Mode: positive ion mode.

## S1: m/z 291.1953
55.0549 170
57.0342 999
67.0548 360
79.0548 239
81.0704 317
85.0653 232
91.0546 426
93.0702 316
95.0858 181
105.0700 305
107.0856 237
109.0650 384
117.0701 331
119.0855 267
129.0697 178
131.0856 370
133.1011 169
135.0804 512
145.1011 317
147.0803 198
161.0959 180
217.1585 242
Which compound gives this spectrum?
By mass alone: 161.0959 C11H13O+, 135.0804 C9H11O+, 131.0856 C10H11+, 129.0697 C10H9+, 119.0855 C9H11+, 117.0701 C9H9+, 109.0650 C7H9O+, 107.0856 C8H11+, 105.0700 C8H9+, 95.0858 C7H11+, 93.0702 C7H9+, 91.0546 C7H7+, 85.0653 C5H9O+, 81.0704 C6H9+, 79.0548 C6H7+, 67.0548 C5H7+. Elutes at 245 s.

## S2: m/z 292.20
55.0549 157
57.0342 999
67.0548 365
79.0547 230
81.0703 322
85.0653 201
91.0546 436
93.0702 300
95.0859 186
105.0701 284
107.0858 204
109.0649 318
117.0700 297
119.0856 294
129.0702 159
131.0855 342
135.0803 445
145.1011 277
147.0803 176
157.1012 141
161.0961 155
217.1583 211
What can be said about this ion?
Ion formula probably C18H27O3+. The selected precursor is its M+1 isotope peak. (p = 0.79). Elutes at 246 s.

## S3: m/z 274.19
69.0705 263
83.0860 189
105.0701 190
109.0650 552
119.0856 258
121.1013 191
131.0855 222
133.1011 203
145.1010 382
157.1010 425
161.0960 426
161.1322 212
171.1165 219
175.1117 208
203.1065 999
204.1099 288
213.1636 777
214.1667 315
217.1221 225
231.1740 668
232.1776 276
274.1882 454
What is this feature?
By mass alone: 171.1165 C13H15+, 161.1322 C12H17+, 157.1010 C12H13+, 131.0855 C10H11+, 119.0856 C9H11+, 109.0650 C7H9O+, 105.0701 C8H9+, 83.0860 C6H11+, 69.0705 C5H9+. Elutes at 246 s.

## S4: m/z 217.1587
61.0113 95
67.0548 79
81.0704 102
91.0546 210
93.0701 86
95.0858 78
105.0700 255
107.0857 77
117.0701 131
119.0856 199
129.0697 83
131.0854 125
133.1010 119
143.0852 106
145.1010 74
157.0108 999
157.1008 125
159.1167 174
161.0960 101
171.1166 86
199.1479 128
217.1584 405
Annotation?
By mass alone: 171.1166 C13H15+, 159.1167 C12H15+, 143.0852 C11H11+, 131.0854 C10H11+, 129.0697 C10H9+, 119.0856 C9H11+, 117.0701 C9H9+, 107.0857 C8H11+, 105.0700 C8H9+, 95.0858 C7H11+, 93.0701 C7H9+, 91.0546 C7H7+, 81.0704 C6H9+, 67.0548 C5H7+. Elutes at 246 s.

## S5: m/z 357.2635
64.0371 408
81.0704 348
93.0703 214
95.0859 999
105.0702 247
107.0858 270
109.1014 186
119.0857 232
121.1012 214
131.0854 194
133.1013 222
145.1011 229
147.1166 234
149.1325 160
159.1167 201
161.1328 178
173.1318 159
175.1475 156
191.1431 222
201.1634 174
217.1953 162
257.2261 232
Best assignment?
By mass alone: 149.1325 C11H17+, 131.0854 C10H11+, 119.0857 C9H11+, 109.1014 C8H13+, 107.0858 C8H11+, 105.0702 C8H9+, 95.0859 C7H11+, 93.0703 C7H9+, 81.0704 C6H9+. Elutes at 247 s.

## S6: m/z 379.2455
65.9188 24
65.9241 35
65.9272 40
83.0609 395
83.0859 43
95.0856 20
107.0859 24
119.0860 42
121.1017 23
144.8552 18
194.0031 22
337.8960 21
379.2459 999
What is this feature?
By mass alone: 119.0860 C9H11+, 107.0859 C8H11+, 95.0856 C7H11+, 83.0859 C6H11+, 83.0609 C4H7N2+. Elutes at 248 s.

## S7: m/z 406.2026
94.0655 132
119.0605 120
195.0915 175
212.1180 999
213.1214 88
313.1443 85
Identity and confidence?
By mass alone: 119.0605 C7H7N2+, 94.0655 C6H8N+. Elutes at 249 s.

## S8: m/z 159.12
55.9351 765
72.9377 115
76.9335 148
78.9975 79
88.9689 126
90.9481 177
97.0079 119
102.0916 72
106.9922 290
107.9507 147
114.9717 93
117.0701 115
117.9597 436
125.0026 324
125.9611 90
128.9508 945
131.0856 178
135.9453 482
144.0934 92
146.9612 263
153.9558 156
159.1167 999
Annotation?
No confident match or formula. Elutes at 249 s.

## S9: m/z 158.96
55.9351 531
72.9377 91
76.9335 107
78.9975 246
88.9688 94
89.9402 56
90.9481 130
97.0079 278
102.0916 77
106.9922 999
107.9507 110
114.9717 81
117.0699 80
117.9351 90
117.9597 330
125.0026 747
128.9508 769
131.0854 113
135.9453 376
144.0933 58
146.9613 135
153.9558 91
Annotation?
Reads as calcium adduct ion (CaC4H2NO2Na+). (p = 0.69). Elutes at 249 s.

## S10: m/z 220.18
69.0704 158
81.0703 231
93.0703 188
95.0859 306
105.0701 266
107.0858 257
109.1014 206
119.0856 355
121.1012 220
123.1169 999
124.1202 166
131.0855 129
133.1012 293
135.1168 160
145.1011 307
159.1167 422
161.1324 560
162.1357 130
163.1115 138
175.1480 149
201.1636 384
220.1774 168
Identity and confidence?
By mass alone: 161.1324 C12H17+, 159.1167 C12H15+, 131.0855 C10H11+, 123.1169 C9H15+, 119.0856 C9H11+, 109.1014 C8H13+, 107.0858 C8H11+, 105.0701 C8H9+, 95.0859 C7H11+, 93.0703 C7H9+, 81.0703 C6H9+, 69.0704 C5H9+. Elutes at 250 s.

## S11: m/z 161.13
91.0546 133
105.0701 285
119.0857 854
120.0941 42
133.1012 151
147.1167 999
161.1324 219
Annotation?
Unassigned. Elutes at 250 s.

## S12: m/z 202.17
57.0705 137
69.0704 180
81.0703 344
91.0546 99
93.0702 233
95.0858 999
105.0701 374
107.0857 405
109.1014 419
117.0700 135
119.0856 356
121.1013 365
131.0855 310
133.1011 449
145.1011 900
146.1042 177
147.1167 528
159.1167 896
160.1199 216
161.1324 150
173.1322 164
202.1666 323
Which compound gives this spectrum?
By mass alone: 173.1322 C13H17+, 161.1324 C12H17+, 159.1167 C12H15+, 131.0855 C10H11+. Elutes at 250 s.

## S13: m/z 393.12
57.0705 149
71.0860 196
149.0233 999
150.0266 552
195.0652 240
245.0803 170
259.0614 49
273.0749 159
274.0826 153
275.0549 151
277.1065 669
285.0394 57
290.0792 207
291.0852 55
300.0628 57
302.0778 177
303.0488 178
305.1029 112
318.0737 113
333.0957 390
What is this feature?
By mass alone: 71.0860 C5H11+, 57.0705 C4H9+. Elutes at 250 s.

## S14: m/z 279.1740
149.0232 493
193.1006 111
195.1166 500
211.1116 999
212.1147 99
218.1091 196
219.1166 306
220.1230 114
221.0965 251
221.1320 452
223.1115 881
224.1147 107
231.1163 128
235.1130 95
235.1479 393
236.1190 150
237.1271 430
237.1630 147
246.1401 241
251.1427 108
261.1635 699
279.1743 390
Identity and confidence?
No confident match or formula. Elutes at 250 s.

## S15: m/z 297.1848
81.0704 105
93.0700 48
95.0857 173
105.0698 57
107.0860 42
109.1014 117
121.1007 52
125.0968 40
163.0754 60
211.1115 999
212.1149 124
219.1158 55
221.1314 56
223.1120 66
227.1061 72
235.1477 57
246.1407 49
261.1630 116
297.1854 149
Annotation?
By mass alone: 109.1014 C8H13+, 105.0698 C8H9+, 95.0857 C7H11+, 81.0704 C6H9+. Elutes at 251 s.

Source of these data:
Species: Euphorbiaceae
MS platform: Q-Exactive Plus
Preparation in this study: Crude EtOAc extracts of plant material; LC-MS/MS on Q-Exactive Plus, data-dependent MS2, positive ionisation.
Method: Q-Exactive Plus, ddMS2, positive mode
Extract: ethyl acetate
Material: plant crude extract
Setting: New Caledonia
Data set: New Caledonian Euphorbiaceae part2
Accession: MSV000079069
